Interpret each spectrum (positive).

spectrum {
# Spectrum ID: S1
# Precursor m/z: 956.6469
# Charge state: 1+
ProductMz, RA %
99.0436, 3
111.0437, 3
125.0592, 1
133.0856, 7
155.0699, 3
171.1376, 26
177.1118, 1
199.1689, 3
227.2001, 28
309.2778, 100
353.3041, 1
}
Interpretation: Fragments with one fitting formula: 171.1376 C10H19O2+, 133.0856 C6H13O3+. RT 23.4 min.

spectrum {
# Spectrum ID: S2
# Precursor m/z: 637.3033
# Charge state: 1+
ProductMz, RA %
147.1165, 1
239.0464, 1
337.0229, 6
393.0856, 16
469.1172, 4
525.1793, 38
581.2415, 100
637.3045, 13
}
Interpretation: Unassigned. RT 23.5 min.

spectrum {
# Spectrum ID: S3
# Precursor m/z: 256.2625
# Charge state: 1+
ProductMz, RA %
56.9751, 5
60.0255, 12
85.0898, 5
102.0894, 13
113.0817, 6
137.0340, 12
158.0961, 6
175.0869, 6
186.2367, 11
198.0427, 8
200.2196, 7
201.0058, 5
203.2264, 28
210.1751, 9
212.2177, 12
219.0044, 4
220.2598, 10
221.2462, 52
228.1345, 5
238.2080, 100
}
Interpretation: Not annotated. RT 23.5 min.

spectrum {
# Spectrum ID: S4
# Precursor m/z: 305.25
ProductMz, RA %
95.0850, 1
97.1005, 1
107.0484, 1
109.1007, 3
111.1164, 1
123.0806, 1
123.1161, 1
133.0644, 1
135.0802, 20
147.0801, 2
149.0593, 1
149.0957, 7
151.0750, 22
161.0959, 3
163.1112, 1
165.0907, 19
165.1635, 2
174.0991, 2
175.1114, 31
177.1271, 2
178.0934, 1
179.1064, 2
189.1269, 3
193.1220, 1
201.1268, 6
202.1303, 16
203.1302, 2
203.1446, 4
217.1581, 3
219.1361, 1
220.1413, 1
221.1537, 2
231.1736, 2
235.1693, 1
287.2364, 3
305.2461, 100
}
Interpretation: Unknown. RT 23.6 min.

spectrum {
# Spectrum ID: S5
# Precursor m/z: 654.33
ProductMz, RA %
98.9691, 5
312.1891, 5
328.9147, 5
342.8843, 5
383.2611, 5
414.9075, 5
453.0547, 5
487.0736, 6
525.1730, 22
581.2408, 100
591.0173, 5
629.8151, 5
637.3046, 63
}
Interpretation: Unassigned. RT 23.7 min.

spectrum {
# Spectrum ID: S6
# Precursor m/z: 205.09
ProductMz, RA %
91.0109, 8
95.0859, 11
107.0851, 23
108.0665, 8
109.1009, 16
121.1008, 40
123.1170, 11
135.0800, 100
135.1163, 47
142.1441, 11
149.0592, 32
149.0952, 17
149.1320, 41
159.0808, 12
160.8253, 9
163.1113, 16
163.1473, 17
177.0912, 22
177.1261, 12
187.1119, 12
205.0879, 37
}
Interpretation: Fragments with one fitting formula: 123.1170 C9H15+, 109.1009 C8H13+, 95.0859 C7H11+. RT 23.8 min.

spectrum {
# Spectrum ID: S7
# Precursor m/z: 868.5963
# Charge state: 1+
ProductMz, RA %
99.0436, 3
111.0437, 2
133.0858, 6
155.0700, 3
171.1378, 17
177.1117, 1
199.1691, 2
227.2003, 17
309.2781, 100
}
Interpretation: Fragments with one fitting formula: 171.1378 C10H19O2+, 133.0858 C6H13O3+. RT 23.8 min.

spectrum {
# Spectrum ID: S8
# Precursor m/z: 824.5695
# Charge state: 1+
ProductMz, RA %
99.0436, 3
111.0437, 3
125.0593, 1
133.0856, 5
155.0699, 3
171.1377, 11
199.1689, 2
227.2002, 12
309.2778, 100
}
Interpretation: Fragments with one fitting formula: 171.1377 C10H19O2+, 133.0856 C6H13O3+. RT 24.0 min.

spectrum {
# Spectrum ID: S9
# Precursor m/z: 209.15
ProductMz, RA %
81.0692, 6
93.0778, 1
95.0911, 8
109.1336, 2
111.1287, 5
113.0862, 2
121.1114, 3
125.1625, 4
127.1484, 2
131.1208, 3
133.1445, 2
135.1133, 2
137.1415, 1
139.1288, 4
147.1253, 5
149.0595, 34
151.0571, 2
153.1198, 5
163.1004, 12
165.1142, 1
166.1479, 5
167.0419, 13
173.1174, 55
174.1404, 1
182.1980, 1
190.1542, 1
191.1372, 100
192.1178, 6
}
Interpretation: Not annotated. RT 24.0 min.

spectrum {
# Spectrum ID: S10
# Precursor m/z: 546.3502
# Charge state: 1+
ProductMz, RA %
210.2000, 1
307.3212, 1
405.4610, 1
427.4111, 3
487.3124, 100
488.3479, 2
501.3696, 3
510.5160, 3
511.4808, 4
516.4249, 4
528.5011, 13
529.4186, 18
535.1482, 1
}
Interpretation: No confident match or formula. RT 24.1 min.

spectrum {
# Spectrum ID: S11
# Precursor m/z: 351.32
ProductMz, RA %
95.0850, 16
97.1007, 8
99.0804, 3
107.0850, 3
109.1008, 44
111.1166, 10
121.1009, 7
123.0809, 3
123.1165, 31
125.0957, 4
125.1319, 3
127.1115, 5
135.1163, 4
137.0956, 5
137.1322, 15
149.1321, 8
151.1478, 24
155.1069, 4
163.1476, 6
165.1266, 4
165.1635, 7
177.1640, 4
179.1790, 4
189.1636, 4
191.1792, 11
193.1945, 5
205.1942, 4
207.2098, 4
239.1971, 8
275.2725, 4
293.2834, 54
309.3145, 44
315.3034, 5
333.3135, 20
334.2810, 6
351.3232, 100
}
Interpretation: Fragments with one fitting formula: 151.1478 C11H19+, 149.1321 C11H17+, 137.1322 C10H17+, 135.1163 C10H15+, 127.1115 C8H15O+, 125.1319 C9H17+, 125.0957 C8H13O+, 123.1165 C9H15+, 121.1009 C9H13+, 111.1166 C8H15+, 109.1008 C8H13+, 107.0850 C8H11+, 97.1007 C7H13+, 95.0850 C7H11+. RT 24.2 min.

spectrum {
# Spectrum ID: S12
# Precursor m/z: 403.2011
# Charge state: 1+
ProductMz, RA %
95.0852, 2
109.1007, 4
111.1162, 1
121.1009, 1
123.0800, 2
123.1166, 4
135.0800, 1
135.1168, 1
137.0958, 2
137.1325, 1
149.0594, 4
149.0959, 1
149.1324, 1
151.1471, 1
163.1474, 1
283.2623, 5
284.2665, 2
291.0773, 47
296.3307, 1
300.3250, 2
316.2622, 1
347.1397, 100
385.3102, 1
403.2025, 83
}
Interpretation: Not annotated. RT 24.4 min.

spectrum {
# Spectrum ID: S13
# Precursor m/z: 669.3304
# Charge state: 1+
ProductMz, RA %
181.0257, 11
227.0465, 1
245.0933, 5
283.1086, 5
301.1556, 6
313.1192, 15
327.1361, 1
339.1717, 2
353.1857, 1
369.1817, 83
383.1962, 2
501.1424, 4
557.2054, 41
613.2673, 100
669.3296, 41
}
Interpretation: Unknown. RT 24.4 min.

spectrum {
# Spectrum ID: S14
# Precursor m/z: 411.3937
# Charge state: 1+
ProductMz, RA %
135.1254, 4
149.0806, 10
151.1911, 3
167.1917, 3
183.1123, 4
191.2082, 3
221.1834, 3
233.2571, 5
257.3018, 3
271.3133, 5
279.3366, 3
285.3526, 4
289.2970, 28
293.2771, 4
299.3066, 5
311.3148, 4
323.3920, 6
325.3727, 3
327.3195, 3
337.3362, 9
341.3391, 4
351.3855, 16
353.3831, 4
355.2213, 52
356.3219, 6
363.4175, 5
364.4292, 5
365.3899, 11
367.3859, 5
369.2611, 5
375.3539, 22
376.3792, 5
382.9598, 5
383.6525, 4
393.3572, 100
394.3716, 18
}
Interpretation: Fragments with one fitting formula: 149.0806 C6H13O4+. RT 24.5 min.

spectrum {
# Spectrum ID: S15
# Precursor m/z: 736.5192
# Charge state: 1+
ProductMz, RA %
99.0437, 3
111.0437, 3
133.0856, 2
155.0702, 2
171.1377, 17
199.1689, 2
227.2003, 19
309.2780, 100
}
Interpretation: Fragments with one fitting formula: 171.1377 C10H19O2+. RT 24.6 min.

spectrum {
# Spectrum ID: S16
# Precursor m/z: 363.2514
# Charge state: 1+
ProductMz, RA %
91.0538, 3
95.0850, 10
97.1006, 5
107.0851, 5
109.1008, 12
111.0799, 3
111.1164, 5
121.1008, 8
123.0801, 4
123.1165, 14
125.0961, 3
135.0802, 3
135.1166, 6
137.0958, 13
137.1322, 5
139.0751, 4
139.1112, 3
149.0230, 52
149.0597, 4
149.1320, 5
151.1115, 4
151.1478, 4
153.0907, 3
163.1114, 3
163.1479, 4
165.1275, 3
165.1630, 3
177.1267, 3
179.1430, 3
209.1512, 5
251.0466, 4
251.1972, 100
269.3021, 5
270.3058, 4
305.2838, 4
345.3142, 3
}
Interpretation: Fragments with one fitting formula: 137.1322 C10H17+, 137.0958 C9H13O+, 135.1166 C10H15+, 123.1165 C9H15+, 121.1008 C9H13+, 109.1008 C8H13+, 97.1006 C7H13+, 95.0850 C7H11+. RT 24.7 min.

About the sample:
Organism or sample type: Homo sapiens
Instrument: LTQ Orbitrap Velos
Treatment: icMERS-CoV infection
Extract: MPLEx chloroform phase (lipids)
Material: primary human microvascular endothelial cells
Time: 36 h
Method: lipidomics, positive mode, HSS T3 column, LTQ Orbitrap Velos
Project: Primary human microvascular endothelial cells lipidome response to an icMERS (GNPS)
Keywords: omics, lipidomics, MERS-CoV
